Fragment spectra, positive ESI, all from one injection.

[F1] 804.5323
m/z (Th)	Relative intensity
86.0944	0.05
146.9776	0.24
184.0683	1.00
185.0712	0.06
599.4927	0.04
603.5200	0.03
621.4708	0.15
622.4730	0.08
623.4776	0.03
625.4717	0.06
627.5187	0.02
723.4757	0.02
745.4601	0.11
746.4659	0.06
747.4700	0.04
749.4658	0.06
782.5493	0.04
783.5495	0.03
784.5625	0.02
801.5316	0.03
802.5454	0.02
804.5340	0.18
Neutral losses: C3H9N to 745.4601. Fragments with one fitting formula: 86.0944 C5H12N+. Elutes at 9.3 min.

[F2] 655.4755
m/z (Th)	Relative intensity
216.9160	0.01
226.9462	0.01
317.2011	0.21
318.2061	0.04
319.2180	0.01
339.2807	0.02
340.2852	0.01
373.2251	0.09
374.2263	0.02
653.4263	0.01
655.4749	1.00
Ranked ion formulas (unconfirmed): C34H69N2NaO6P+, score 0.11. Elutes at 10.5 min.

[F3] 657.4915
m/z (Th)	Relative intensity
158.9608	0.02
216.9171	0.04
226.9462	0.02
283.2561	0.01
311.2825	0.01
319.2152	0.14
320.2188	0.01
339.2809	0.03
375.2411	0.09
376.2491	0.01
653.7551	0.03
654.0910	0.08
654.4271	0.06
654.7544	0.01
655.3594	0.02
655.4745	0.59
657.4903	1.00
Ion formula probably C39H68NaO6+. What was isolated is the M+2 isotope of that ion. Elutes at 10.3 min.

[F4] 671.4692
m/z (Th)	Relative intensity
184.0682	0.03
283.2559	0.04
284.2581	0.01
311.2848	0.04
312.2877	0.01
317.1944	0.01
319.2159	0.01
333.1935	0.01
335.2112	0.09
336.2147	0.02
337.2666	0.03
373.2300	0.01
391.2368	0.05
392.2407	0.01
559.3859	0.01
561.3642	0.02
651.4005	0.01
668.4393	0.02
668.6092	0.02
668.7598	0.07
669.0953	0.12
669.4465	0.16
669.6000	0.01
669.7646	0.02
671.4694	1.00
Ion formula probably C34H69N2NaO7P+. Another ion of the same compound would help confirm this. Elutes at 9.4 min.

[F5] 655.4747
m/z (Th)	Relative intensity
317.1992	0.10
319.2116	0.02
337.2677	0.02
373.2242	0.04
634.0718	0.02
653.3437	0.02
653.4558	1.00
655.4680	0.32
Ranked ion formulas (unconfirmed): C34H69N2NaO6P+, score 0.18. Elutes at 10.0 min.

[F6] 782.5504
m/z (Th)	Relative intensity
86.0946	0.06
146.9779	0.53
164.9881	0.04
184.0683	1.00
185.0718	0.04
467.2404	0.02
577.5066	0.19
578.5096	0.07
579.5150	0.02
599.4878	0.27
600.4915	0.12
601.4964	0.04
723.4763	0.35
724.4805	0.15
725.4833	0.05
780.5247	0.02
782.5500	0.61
Neutral losses: C3H9N to 723.4763. Fragments with one fitting formula: 86.0946 C5H12N+. Elutes at 9.2 min.

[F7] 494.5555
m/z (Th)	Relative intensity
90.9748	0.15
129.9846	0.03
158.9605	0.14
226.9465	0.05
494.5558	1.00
Likely inorganic or metal-containing ion. Elutes at 10.6 min.

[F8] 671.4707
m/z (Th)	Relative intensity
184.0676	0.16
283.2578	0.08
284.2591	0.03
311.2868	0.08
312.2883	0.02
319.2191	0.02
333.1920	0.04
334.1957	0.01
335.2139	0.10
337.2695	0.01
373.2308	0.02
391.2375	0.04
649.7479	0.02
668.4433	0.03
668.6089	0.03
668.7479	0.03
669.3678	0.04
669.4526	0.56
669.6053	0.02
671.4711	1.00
Ion formula probably C34H69N2NaO7P+. Another ion of the same compound would help confirm this. Elutes at 9.3 min.

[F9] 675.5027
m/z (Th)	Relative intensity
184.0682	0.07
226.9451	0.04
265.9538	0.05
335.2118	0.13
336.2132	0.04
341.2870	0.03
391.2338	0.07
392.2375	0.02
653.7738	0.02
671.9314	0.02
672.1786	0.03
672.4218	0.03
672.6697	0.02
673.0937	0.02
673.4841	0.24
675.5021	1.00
Ranked ion formulas (unconfirmed): C36H72N2O7P+, score 0.11. Elutes at 10.3 min.

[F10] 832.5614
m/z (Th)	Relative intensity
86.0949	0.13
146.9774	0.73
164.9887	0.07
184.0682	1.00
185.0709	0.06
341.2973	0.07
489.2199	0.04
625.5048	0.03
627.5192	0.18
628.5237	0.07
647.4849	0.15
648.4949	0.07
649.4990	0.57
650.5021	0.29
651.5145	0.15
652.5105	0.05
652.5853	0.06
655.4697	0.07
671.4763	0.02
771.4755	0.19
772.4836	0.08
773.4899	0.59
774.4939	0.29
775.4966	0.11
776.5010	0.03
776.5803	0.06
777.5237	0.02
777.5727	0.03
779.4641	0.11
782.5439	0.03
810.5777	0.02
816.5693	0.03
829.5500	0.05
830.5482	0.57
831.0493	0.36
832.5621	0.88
Neutral losses: C3H9N to 773.4899. Fragments with one fitting formula: 86.0949 C5H12N+. Elutes at 9.5 min.

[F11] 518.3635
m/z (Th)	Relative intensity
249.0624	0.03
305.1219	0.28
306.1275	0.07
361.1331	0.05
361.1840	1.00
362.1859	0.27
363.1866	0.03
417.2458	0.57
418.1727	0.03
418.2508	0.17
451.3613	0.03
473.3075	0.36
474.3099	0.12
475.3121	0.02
Neutral losses: C2H7N to 473.3075. Ranked ion formulas (unconfirmed): C27H52NO8+, score 0.17. Elutes at 9.3 min.

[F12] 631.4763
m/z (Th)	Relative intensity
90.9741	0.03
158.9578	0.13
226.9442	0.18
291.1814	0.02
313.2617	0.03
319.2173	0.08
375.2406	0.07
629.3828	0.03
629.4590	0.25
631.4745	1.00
Ion formula probably C37H66NaO6+. What was isolated is the M+2 isotope of that ion. Elutes at 10.2 min.

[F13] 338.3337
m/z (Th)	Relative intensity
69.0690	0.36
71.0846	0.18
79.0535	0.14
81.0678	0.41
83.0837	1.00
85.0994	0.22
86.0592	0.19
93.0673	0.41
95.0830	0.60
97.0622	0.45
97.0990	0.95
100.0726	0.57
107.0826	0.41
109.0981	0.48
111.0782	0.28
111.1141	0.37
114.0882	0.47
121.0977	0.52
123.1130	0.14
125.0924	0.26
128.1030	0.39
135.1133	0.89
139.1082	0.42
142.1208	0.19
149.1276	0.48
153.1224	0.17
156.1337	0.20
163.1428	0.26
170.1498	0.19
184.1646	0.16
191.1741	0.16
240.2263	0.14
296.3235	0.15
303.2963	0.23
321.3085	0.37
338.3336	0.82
Neutral losses: NH3 to 321.3085, H2O + NH3 to 303.2963, C2H2O to 296.3235. Fragments with one fitting formula: 97.0990 C7H13+, 86.0592 C4H8NO+, 85.0994 C6H13+, 83.0837 C6H11+, 79.0535 C6H7+, 71.0846 C5H11+, 69.0690 C5H9+. Elutes at 9.2 min.

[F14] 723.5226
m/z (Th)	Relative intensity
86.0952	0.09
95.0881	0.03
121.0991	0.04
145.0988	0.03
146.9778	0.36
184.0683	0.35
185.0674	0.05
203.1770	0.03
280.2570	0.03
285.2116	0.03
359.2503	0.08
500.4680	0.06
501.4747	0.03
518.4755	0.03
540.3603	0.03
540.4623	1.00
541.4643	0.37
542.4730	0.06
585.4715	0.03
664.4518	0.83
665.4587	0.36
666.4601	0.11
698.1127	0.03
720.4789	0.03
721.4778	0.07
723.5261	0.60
Neutral losses: C3H9N to 664.4518. Fragments with one fitting formula: 86.0952 C5H12N+. Elutes at 9.4 min.

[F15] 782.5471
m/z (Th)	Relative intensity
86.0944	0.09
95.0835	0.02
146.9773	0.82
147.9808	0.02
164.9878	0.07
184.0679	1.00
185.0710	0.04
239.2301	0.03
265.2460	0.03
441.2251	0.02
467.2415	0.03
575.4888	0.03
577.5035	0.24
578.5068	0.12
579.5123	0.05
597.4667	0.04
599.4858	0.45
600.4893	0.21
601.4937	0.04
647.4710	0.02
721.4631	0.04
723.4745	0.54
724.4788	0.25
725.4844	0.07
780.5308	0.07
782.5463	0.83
Neutral losses: C3H9N to 723.4745. Fragments with one fitting formula: 86.0944 C5H12N+. Elutes at 9.7 min.

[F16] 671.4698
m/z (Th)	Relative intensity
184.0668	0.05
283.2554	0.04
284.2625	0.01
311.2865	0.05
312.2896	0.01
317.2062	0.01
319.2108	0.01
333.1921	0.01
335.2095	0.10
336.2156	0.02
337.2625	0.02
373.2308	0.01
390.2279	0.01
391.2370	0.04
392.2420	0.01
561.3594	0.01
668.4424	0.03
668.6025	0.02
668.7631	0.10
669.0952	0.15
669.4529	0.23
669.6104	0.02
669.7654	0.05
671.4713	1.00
Ion formula probably C34H69N2NaO7P+. Another ion of the same compound would help confirm this. Elutes at 9.4 min.

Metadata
Organism or sample type: Mus musculus
Instrument: impact
Preparation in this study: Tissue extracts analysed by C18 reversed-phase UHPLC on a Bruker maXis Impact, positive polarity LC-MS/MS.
Method: C18 RP-UHPLC positive maXis Impact
Material: uterus
Treatment: Candida colonization
Repository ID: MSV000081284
